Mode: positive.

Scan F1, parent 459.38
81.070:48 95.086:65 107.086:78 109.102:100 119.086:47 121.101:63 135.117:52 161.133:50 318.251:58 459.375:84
Low-mass fragments fit 161.133 C12H17+, 119.086 C9H11+, 109.102 C8H13+, 107.086 C8H11+, 95.086 C7H11+, 81.070 C6H9+. RT = 6.0 min

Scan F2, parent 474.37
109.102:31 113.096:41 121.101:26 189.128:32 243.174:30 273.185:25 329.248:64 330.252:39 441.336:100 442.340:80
Low-mass fragments fit 113.096 C7H13O+, 109.102 C8H13+. RT = 6.0 min

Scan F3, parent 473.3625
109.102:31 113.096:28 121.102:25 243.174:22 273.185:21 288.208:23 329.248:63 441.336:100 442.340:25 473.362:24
Low-mass fragments fit 113.096 C7H13O+, 109.102 C8H13+. RT = 6.0 min

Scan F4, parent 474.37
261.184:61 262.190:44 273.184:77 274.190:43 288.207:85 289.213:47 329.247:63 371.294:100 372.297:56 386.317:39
No annotation. RT = 6.0 min

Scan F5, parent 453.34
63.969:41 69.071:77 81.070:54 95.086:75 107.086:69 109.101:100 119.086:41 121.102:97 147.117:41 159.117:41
Low-mass fragments fit 159.117 C12H15+, 119.086 C9H11+, 109.101 C8H13+, 107.086 C8H11+, 95.086 C7H11+, 81.070 C6H9+, 69.071 C5H9+. RT = 6.0 min

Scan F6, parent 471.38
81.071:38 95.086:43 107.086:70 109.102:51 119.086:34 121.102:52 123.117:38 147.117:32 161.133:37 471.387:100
Low-mass fragments fit 161.133 C12H17+, 119.086 C9H11+, 109.102 C8H13+, 107.086 C8H11+, 95.086 C7H11+, 81.071 C6H9+. RT = 6.0 min

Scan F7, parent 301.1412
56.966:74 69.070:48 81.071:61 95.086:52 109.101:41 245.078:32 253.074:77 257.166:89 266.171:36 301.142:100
Low-mass fragments fit 109.101 C8H13+, 95.086 C7H11+, 81.071 C6H9+, 69.070 C5H9+. RT = 6.0 min

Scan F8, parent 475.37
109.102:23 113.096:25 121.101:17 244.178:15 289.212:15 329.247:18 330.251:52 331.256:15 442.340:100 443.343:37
Low-mass fragments fit 113.096 C7H13O+, 109.102 C8H13+. RT = 6.0 min

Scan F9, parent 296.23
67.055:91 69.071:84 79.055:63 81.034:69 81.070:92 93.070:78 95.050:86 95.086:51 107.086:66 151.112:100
A weak lead: FA 18:3;O, C18H30O3, [M+H]+. What was isolated is the M+1 isotope of that ion. RT = 6.0 min

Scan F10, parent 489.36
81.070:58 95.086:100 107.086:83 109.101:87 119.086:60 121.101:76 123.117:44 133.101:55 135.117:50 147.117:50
Low-mass fragments fit 119.086 C9H11+, 109.101 C8H13+, 107.086 C8H11+, 95.086 C7H11+, 81.070 C6H9+. RT = 6.0 min

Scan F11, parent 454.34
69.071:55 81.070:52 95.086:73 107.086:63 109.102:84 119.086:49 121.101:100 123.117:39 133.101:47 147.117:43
Composition C30H45O3+; not identified further. What was isolated is the M+1 isotope of that ion. RT = 6.0 min

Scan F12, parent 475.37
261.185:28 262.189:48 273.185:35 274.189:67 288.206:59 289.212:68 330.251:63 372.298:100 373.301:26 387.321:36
No annotation. RT = 6.0 min

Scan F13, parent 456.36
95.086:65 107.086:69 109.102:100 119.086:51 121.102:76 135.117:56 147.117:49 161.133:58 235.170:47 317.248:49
Low-mass fragments fit 161.133 C12H17+, 119.086 C9H11+, 109.102 C8H13+, 107.086 C8H11+, 95.086 C7H11+. RT = 6.0 min

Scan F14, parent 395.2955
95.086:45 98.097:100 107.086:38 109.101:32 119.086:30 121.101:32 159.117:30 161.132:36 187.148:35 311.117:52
Low-mass fragments fit 161.132 C12H17+, 159.117 C12H15+, 119.086 C9H11+, 109.101 C8H13+, 107.086 C8H11+, 98.097 C6H12N+, 95.086 C7H11+. RT = 6.0 min

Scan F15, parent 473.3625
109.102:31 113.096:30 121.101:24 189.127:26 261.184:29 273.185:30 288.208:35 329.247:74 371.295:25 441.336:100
Low-mass fragments fit 113.096 C7H13O+, 109.102 C8H13+. RT = 6.0 min

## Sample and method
Source: Euphorbiaceae
MS platform: Q-Exactive Plus
Preparation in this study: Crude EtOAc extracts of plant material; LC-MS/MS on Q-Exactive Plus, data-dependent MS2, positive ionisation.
Material: plant crude extract
Extract: ethyl acetate
Setting: New Caledonia
Method: Q-Exactive Plus, ddMS2, positive mode
Dataset: New Caledonian Euphorbiaceae part2
